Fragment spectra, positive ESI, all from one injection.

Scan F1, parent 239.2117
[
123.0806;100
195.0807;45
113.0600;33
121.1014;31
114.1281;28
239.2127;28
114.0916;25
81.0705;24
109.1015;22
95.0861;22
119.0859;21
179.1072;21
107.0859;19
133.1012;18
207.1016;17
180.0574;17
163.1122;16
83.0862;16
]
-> Fragments with one fitting formula: 123.0806 C8H11O+, 121.1014 C9H13+, 114.1281 C7H16N+, 114.0916 C6H12NO+, 109.1015 C8H13+, 107.0859 C8H11+, 95.0861 C7H11+, 83.0862 C6H11+, 81.0705 C6H9+. RT 9.5 min.

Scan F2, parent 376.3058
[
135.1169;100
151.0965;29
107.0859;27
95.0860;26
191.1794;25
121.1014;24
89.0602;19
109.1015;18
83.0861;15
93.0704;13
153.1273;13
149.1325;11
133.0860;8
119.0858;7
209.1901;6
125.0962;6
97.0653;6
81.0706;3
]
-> Likely formula C20H38O5 ([M+NH4]+, ion C20H42NO5+). RT 9.7 min.
Peak assignments: 191.1794: C14H23+; 153.1273: C10H17O+; 151.0965: C6H15O4+; 149.1325: C11H17+; 135.1169: C10H15+; 125.0962: C8H13O+; 121.1014: C9H13+; 119.0858: C9H11+; 109.1015: C8H13+; 107.0859: C8H11+; 97.0653: C6H9O+; 95.0860: C7H11+; 93.0704: C7H9+; 83.0861: C6H11+

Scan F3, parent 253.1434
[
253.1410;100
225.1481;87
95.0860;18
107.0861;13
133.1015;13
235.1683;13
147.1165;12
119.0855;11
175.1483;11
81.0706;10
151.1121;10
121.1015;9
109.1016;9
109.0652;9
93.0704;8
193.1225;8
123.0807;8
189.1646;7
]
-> Precursor loses C5H8O4 to 121.1015, C6H10O4 to 107.0861. Fragments with one fitting formula: 151.1121 C10H15O+, 133.1015 C10H13+, 123.0807 C8H11O+, 121.1015 C9H13+, 119.0855 C9H11+, 109.1016 C8H13+, 109.0652 C7H9O+, 107.0861 C8H11+, 95.0860 C7H11+, 93.0704 C7H9+, 81.0706 C6H9+. RT 9.5 min.

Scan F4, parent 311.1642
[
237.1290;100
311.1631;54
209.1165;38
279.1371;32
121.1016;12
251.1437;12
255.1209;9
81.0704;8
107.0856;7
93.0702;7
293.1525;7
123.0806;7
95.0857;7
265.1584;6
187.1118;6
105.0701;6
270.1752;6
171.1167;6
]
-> Precursor loses C2H4O2 to 251.1437. Fragments with one fitting formula: 123.0806 C8H11O+, 121.1016 C9H13+, 107.0856 C8H11+, 105.0701 C8H9+, 95.0857 C7H11+, 93.0702 C7H9+, 81.0704 C6H9+. RT 9.7 min.

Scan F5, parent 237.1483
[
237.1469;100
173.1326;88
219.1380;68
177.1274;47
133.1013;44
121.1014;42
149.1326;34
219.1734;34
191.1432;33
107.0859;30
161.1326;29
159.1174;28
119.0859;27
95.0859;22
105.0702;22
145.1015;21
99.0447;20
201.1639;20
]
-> Precursor loses H2O to 219.1380, CH2O2 to 191.1432, C2H4O2 to 177.1274, CH2O2 + H2O to 173.1326. Fragments with one fitting formula: 173.1326 C13H17+, 161.1326 C12H17+, 159.1174 C12H15+, 149.1326 C11H17+, 145.1015 C11H13+, 133.1013 C10H13+, 121.1014 C9H13+, 119.0859 C9H11+, 107.0859 C8H11+, 105.0702 C8H9+, 99.0447 C5H7O2+, 95.0859 C7H11+. RT 9.4 min.

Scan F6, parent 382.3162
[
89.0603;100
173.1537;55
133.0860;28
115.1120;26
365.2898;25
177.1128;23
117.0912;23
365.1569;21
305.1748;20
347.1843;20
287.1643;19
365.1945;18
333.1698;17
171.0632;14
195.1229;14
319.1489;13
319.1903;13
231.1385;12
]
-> Ion formula probably C19H44NO6+. RT 9.7 min.
Peak assignments: 195.1229: C8H19O5+; 177.1128: C8H17O4+; 173.1537: C10H21O2+; 133.0860: C6H13O3+; 117.0912: C6H13O2+; 115.1120: C7H15O+; 89.0603: C4H9O2+

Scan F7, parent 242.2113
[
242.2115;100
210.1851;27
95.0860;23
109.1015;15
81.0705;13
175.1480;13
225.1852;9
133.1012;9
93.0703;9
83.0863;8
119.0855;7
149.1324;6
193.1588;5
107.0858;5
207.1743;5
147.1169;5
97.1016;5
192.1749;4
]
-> [M+H]+ of C14H27NO2; a weak lead is methyl (Z)-13-aminotridec-8-enoate, COC(=O)CCCCCCC=CCCCCN or something close to it. RT 9.4 min.
Chance of each structure for C14H27NO2 [M+H]+: methyl (Z)-13-aminotridec-8-enoate, COC(=O)CCCCCCC=CCCCCN: 55%; something else: 45%
Peak assignments: 242.2115: precursor; 225.1852: C14H25O2+ loss of NH3; 210.1851: C13H24NO+ loss of CH4O; 207.1743: C14H23O+ loss of H2O + NH3; 193.1588: C13H21O+ loss of CH7NO; 192.1749: C13H22N+ loss of CH6O2; 175.1480: C13H19+ loss of CH9NO2; 149.1324: C11H17+ loss of C3H11NO2; 147.1169: C11H15+ loss of C3H13NO2; 133.1012: C10H13+; 119.0855: C9H11+; 109.1015: C8H13+; 107.0858: C8H11+; 97.1016: C7H13+; 95.0860: C7H11+; 93.0703: C7H9+; 83.0863: C6H11+; 81.0705: C6H9+

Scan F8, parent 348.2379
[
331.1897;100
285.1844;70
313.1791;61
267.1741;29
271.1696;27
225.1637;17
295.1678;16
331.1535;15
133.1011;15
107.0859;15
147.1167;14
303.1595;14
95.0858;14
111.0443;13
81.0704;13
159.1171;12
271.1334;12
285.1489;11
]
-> The ion is C17H34NO6+. This scan alone may not settle the call. Some main peaks are unassigned, so the spectrum may be mixed. RT 9.7 min.

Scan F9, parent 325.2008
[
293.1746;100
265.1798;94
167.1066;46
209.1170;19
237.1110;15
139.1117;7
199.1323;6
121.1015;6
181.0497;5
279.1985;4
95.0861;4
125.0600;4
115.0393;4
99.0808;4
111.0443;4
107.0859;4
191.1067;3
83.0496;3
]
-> Likely formula C18H28O5 ([M+H]+, ion C18H29O5+). RT 9.5 min.
Peak assignments: 265.1798: C16H25O3+ loss of C2H4O2; 209.1170: C12H17O3+; 181.0497: C9H9O4+; 167.1066: C10H15O2+; 139.1117: C9H15O+; 125.0600: C7H9O2+; 121.1015: C9H13+; 115.0393: C5H7O3+; 95.0861: C7H11+

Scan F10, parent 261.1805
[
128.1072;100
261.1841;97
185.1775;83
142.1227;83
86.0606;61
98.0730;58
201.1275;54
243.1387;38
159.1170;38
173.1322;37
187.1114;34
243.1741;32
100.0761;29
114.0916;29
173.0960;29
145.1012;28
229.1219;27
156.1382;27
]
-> Fragments with one fitting formula: 142.1227 C8H16NO+, 128.1072 C7H14NO+, 114.0916 C6H12NO+, 100.0761 C5H10NO+, 86.0606 C4H8NO+. Tentative formulas, best first: C12H25N2O4+, score 0.21. RT 9.6 min.

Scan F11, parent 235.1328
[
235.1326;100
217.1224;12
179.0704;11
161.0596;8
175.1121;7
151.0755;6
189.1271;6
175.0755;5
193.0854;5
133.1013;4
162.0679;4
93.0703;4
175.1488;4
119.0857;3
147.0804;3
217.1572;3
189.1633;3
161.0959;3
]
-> Likely formula C14H18O3 ([M+H]+, ion C14H19O3+). RT 9.6 min.
Peak assignments: 235.1326: precursor; 217.1224: C14H17O2+ loss of H2O; 189.1271: C13H17O+ loss of CH2O2; 179.0704: C10H11O3+ loss of C4H8; 175.1121: C12H15O+ loss of C2H4O2; 175.0755: C11H11O2+ loss of C3H8O; 162.0679: C10H10O2+•; 161.0959: C11H13O+ loss of C3H6O2; 161.0596: C10H9O2+ loss of C4H10O; 151.0755: C9H11O2+ loss of C5H8O; 147.0804: C10H11O+ loss of C4H8O2; 133.1013: C10H13+; 119.0857: C9H11+; 93.0703: C7H9+

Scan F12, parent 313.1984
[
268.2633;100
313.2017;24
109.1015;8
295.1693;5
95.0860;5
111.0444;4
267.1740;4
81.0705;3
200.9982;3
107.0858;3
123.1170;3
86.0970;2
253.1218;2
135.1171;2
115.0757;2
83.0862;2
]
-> The ion is C15H30NaO5+. This ion alone may not settle the call. Some main peaks are unassigned, so the spectrum may be mixed. RT 9.7 min.

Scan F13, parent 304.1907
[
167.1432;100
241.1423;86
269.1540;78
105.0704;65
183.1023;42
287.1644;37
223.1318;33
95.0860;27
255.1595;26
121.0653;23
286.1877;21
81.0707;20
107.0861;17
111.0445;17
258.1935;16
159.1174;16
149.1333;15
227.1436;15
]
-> Likely formula C18H22O3 ([M+NH4]+, ion C18H26NO3+). RT 9.7 min.
Peak assignments: 287.1644: C18H23O3+ loss of NH3; 269.1540: C18H21O2+ loss of H2O + NH3; 227.1436: C16H19O+ loss of C2H7NO2; 183.1023: C10H15O3+; 167.1432: C11H19O+; 159.1174: C12H15+; 149.1333: C11H17+; 121.0653: C8H9O+; 111.0445: C6H7O2+; 107.0861: C8H11+; 105.0704: C8H9+; 95.0860: C7H11+; 81.0707: C6H9+

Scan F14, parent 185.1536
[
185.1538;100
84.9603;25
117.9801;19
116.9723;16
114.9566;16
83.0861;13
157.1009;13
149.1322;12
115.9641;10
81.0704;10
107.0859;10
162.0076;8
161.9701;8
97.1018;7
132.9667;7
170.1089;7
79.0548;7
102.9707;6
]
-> Likely formula C11H20O2 ([M+H]+, ion C11H21O2+). RT 9.7 min.

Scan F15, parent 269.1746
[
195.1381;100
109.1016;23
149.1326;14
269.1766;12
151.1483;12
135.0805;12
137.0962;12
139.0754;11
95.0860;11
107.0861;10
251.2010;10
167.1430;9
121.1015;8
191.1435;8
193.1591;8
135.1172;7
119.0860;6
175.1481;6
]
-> Likely formula C15H24O4 ([M+H]+, ion C15H25O4+). RT 9.8 min.
Peak assignments: 269.1766: precursor; 195.1381: C12H19O2+ loss of C3H6O2; 193.1591: C13H21O+ loss of C2H4O3; 191.1435: C13H19O+ loss of C2H6O3; 175.1481: C13H19+ loss of C2H6O4; 167.1430: C11H19O+; 151.1483: C11H19+; 149.1326: C11H17+; 139.0754: C8H11O2+; 137.0962: C9H13O+; 135.1172: C10H15+; 135.0805: C9H11O+; 121.1015: C9H13+; 119.0860: C9H11+; 109.1016: C8H13+; 107.0861: C8H11+; 95.0860: C7H11+

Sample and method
Source given for the study: environmental samples
Acquired on: Q Exactive
Preparation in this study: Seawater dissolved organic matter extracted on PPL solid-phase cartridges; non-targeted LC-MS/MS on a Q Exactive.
Extract: PPL solid-phase extraction
Material: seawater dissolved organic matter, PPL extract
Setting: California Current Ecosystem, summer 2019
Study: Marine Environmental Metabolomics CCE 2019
